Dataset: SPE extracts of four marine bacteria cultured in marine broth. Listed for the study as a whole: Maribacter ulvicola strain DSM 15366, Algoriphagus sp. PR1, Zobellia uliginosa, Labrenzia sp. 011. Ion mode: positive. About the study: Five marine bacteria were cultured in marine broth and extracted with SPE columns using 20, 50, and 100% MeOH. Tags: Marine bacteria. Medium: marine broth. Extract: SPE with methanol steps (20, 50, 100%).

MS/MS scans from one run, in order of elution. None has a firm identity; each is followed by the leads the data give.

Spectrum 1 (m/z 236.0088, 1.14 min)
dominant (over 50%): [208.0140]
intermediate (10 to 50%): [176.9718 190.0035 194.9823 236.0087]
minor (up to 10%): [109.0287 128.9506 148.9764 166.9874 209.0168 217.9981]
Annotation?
Likely inorganic or metal-containing ion. Estimated probability 0.80.

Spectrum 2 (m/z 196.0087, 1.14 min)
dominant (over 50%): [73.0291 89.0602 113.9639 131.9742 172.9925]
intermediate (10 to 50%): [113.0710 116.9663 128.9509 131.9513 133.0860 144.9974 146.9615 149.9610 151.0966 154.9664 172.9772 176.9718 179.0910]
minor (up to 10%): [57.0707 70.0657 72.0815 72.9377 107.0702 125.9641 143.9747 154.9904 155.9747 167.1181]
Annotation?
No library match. Candidate ion formulas, none certain: C5H10NO3S2+ 0.08.

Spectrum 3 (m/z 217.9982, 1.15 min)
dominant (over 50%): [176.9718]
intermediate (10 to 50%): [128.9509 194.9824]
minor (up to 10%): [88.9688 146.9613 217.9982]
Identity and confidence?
Likely inorganic or metal-containing ion. Estimated probability 0.80.

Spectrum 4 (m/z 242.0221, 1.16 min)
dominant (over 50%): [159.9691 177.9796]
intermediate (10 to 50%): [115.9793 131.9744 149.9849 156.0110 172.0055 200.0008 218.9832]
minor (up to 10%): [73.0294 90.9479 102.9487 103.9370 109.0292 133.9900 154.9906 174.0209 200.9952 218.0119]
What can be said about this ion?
Likely inorganic or metal-containing ion. Estimated probability 0.80.

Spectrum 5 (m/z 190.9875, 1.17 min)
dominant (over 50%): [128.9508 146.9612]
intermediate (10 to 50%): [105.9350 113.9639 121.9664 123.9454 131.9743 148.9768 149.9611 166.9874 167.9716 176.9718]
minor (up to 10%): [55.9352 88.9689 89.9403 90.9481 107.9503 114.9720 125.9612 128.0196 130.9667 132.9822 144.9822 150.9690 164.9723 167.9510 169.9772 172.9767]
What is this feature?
Likely inorganic or metal-containing ion. Estimated probability 0.80.

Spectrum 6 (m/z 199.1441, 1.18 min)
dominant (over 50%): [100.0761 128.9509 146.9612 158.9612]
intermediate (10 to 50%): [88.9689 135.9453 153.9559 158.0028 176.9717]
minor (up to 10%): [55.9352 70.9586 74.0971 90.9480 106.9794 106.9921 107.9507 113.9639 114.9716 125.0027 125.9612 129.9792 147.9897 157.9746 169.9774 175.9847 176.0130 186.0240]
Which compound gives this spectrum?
Likely inorganic or metal-containing ion. Estimated probability 0.80.

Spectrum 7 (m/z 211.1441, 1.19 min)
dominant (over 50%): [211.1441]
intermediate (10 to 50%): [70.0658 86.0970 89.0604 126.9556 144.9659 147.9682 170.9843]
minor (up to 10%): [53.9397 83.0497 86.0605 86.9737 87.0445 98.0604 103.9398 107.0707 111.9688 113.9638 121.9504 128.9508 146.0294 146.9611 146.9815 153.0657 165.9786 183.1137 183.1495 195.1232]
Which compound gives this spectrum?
Ion C11H19N2O2+, likely [M+H]+ of C11H18N2O2; structure open.

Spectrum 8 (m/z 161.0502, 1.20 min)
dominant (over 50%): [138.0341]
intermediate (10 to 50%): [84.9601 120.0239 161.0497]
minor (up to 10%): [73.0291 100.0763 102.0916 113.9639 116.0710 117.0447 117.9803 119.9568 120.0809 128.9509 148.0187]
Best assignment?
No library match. Formula: undetermined. Fragments with one fitting formula: 116.0710 C5H10NO2+.
